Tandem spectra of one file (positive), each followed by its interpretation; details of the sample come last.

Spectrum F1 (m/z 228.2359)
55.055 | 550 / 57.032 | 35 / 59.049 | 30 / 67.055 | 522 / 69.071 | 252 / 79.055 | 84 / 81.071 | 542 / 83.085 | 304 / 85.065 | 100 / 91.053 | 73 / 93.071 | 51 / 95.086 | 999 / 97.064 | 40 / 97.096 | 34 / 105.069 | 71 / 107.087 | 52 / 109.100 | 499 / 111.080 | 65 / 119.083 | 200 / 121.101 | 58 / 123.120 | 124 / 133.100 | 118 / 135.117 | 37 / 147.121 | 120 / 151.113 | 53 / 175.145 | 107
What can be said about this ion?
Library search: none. No formula scored well. Fragments with one fitting formula: 55.055 C4H7+. Elutes at 1336 s.

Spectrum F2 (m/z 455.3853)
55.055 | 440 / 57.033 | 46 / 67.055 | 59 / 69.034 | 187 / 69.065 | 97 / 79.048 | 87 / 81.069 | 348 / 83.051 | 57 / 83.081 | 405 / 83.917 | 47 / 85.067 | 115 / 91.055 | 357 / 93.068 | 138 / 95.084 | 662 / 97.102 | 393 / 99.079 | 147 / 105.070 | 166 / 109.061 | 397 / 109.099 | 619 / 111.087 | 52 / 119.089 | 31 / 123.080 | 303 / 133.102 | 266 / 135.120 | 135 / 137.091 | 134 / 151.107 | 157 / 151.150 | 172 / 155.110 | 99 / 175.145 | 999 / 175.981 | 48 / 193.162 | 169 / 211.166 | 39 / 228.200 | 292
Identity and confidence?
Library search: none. Ranked ion formulas (unconfirmed): C26H51N2O4+ (score 0.56, explains 79%). Top candidate: [M+H]+ of C26H50N2O4. If C26H51N2O4+: fragment formulas: 175.145 C8H19N2O2+, 151.107 C5H15N2O3+, 137.091 C4H13N2O3+, 133.102 C10H13+, 123.080 C8H11O+, 109.099 C8H13+, 109.061 C2H9N2O3+, 105.070 C8H9+, 99.079 C6H11O+, 97.102 C7H13+, 95.084 C7H11+, 93.068 C7H9+, 91.055 C7H7+, 85.067 C5H9O+, 81.069 C6H9+, 69.034 C4H5O+, 67.055 C5H7+, 57.033 C3H5O+, 55.055 C4H7+. Elutes at 1336 s.

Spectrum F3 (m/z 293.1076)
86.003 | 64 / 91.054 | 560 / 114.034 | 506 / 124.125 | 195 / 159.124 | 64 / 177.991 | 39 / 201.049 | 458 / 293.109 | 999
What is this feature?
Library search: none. Ranked ion formulas (unconfirmed): C13H17N4O2S+ (score 0.50, explains 94%). Top candidate: [M+H]+ of C13H16N4O2S. If C13H17N4O2S+: fragments: 201.049 C11H9N2S+, 91.054 C7H7+. Elutes at 1348 s.

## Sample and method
Organism or sample type: Streptomyces sp.
Instrument: 6530A Q-TOF LC/MS
Study design: Extracts of environmental Streptomyces and Nocardia actinobacterial isolates from Mexico were profiled by LC-MS/MS for natural products discovery. The design is a survey of isolates without treatment groups.
Latitude and longitude as deposited: 18.06 N, 89.48 W
Title: Mexican Actinobacterial Isolates
Accession: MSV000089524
